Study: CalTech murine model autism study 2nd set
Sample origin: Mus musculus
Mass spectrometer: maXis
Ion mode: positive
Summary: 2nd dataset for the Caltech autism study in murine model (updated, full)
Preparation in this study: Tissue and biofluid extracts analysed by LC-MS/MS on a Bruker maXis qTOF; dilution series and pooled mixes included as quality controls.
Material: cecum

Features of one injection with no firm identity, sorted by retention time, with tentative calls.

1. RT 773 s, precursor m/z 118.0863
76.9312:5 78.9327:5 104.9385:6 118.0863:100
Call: Composition C5H12NO2+; not identified further.

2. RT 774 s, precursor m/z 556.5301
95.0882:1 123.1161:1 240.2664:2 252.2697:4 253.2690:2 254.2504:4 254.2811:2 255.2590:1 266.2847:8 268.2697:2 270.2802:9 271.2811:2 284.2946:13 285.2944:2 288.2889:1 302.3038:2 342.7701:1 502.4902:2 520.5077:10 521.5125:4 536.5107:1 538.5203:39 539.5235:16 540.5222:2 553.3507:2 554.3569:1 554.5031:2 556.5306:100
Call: Probably Cer 34:0;O3, C34H69NO4, as [M+H]+. Estimated probability 0.84.
Peaks: 252.2697 C17H34N+; 266.2847 C18H36N+; 270.2802 C17H36NO+; 284.2946 C18H38NO+; 302.3038 C18H40NO2+; 520.5077 C34H66NO2+; 538.5203 C34H68NO3+; 556.5306 precursor

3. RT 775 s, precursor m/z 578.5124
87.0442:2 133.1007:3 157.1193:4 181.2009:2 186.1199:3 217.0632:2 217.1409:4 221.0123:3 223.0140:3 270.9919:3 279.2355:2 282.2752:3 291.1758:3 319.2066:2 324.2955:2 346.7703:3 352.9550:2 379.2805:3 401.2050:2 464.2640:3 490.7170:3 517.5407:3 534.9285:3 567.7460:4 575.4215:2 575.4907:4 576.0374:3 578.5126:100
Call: Composition C34H69NNaO4+; not identified further. This ion alone may not settle the call.

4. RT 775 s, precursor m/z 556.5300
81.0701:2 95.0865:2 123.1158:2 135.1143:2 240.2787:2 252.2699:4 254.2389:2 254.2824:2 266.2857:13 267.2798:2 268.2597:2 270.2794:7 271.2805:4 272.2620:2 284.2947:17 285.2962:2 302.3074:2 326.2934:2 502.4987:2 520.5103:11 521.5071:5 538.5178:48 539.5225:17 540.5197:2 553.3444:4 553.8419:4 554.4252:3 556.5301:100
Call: Probably Cer 34:0;O3, C34H69NO4, as [M+H]+. Estimated probability 0.83.
Peaks: 81.0701 C6H9+; 123.1158 C9H15+; 252.2699 C17H34N+; 254.2824 C17H36N+; 266.2857 C18H36N+; 270.2794 C17H36NO+; 284.2947 C18H38NO+; 302.3074 C18H40NO2+; 520.5103 C34H66NO2+; 538.5178 C34H68NO3+; 556.5301 precursor

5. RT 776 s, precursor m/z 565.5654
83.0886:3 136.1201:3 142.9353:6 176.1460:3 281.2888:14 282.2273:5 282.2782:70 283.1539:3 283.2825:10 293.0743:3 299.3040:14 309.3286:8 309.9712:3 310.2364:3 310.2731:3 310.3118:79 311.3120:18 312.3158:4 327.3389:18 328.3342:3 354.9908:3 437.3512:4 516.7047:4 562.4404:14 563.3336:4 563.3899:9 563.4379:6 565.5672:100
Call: Tentatively N-[2-(hexadecanoylamino)ethyl]octadecanamide, CCCCCCCCCCCCCCCCCC(=O)NCCNC(=O)CCCCCCCCCCCCCCC or a related isomer (C36H72N2O2, [M+H]+). This scan alone may not settle the call. Estimated probability 0.69.
Possible structures for C36H72N2O2 [M+H]+ (probability): 69% N-[2-(hexadecanoylamino)ethyl]octadecanamide, CCCCCCCCCCCCCCCCCC(=O)NCCNC(=O)CCCCCCCCCCCCCCC; 31% other
Peaks: 282.2782 C18H36NO+; 299.3040 C18H39N2O+; 309.3286 C20H41N2+; 310.3118 C20H40NO+; 327.3389 C20H43N2O+; 565.5672 precursor

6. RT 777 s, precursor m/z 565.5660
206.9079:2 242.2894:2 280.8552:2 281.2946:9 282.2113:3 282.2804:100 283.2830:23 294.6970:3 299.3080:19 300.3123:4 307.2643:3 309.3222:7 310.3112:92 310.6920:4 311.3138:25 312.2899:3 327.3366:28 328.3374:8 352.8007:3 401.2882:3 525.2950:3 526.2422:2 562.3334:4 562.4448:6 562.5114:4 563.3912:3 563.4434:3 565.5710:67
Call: Tentatively N-[2-(hexadecanoylamino)ethyl]octadecanamide, CCCCCCCCCCCCCCCCCC(=O)NCCNC(=O)CCCCCCCCCCCCCCC or a related isomer (C36H72N2O2, [M+H]+). Estimated probability 0.52.
Possible structures for C36H72N2O2 [M+H]+ (probability): 46% N-[2-(hexadecanoylamino)ethyl]octadecanamide, CCCCCCCCCCCCCCCCCC(=O)NCCNC(=O)CCCCCCCCCCCCCCC; 54% other
Peaks: 281.2946 C18H37N2+; 282.2804 C18H36NO+; 299.3080 C18H39N2O+; 310.3112 C20H40NO+; 327.3366 C20H43N2O+; 565.5710 precursor

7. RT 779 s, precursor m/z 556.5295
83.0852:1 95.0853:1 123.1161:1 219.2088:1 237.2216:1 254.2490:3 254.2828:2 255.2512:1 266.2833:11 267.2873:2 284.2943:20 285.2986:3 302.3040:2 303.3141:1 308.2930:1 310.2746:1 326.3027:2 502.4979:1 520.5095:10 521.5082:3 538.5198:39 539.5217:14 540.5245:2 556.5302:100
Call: Probably Cer 34:0;O3, C34H69NO4, as [M+H]+. Estimated probability 0.87.
Peaks: 254.2490 C16H32NO+; 254.2828 C17H36N+; 266.2833 C18H36N+; 284.2943 C18H38NO+; 302.3040 C18H40NO2+; 520.5095 C34H66NO2+; 538.5198 C34H68NO3+; 556.5302 precursor

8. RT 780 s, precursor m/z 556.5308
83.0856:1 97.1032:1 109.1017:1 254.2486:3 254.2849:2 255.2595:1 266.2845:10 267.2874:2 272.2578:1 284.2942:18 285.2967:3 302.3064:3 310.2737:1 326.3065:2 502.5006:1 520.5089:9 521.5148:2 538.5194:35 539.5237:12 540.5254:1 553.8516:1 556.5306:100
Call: Probably Cer 34:0;O3, C34H69NO4, as [M+H]+. Estimated probability 0.87.
Peaks: 254.2486 C16H32NO+; 254.2849 C17H36N+; 266.2845 C18H36N+; 284.2942 C18H38NO+; 302.3064 C18H40NO2+; 326.3065 C20H40NO2+; 520.5089 C34H66NO2+; 538.5194 C34H68NO3+; 556.5306 precursor

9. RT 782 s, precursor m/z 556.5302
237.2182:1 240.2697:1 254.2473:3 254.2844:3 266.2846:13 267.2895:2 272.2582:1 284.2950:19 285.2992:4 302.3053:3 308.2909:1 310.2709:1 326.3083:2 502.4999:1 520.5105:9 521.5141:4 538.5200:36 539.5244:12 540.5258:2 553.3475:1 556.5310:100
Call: Probably Cer 34:0;O3, C34H69NO4, as [M+H]+. Estimated probability 0.87.
Peaks: 254.2473 C16H32NO+; 254.2844 C17H36N+; 266.2846 C18H36N+; 284.2950 C18H38NO+; 302.3053 C18H40NO2+; 520.5105 C34H66NO2+; 538.5200 C34H68NO3+; 556.5310 precursor

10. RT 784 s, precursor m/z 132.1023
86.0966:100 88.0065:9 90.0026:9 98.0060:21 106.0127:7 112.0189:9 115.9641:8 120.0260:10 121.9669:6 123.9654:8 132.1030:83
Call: Tentatively Leucine, CC(C)CC(N)C(=O)O or a related isomer (C6H13NO2, [M+H]+). Estimated probability 0.50.
Possible structures for C6H13NO2 [M+H]+ (probability): 50% Leucine, CC(C)CC(N)C(=O)O; 7% Isoleucine, CCC(C)C(N)C(=O)O; 43% other
Peaks: 86.0966 C5H12N+; 132.1030 precursor

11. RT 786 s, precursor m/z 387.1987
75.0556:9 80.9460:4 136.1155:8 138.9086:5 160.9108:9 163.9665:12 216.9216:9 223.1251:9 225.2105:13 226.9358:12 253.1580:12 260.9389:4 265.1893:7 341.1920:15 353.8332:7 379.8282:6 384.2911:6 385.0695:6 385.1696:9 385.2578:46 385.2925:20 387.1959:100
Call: Losses from the precursor: CH2O2 to 341.1920. By mass alone: 75.0556 C2H7N2O+. Formula: undetermined. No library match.

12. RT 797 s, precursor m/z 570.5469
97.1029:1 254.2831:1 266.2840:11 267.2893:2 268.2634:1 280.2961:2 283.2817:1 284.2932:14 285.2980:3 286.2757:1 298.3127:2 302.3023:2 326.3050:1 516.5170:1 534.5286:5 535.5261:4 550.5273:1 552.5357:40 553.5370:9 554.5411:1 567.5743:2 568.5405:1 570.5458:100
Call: Tentatively the lipid Cer 35:0;O3 (C35H71NO4, [M+H]+). Estimated probability 0.52.
Peaks: 266.2840 C18H36N+; 284.2932 C18H38NO+; 298.3127 C19H40NO+; 534.5286 C35H68NO2+; 552.5357 C35H70NO3+; 570.5458 precursor

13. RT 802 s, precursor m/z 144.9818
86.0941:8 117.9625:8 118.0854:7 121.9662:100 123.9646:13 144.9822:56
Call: Composition C2H7ClO3P+; not identified further. Much of the strong signal is not assigned to this ion.

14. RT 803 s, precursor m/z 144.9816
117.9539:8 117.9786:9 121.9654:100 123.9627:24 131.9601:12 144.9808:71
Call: Reads as inorganic or metal-containing ion. Estimated probability 0.80.

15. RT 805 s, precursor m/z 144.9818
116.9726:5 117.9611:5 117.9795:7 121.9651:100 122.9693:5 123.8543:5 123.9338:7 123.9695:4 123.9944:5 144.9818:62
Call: Reads as inorganic or metal-containing ion. Estimated probability 0.80.

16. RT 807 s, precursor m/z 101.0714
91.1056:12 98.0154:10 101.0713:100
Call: Ion formula probably C4H9N2O+. This scan alone may not settle the call.

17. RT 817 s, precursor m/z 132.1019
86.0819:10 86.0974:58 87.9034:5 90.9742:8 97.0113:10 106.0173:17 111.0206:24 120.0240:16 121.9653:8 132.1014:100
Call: Composition C6H14NO2+; not identified further. This scan alone may not settle the call.

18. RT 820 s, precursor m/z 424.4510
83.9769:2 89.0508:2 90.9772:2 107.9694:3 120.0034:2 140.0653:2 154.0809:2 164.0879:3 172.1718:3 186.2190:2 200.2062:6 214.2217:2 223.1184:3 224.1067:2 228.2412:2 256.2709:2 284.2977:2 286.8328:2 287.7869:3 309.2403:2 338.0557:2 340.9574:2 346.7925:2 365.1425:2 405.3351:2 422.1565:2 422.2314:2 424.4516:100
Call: Ion formula probably C28H58NO+. This scan alone may not settle the call.

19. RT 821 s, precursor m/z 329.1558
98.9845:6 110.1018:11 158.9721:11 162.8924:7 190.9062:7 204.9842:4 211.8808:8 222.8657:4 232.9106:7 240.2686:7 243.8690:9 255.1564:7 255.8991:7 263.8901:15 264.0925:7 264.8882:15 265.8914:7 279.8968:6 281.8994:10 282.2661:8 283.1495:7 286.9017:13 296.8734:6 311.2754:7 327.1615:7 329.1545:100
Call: Losses from the precursor: CH2O2 to 283.1495, C2H2O3 to 255.1564. Formula: undetermined. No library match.
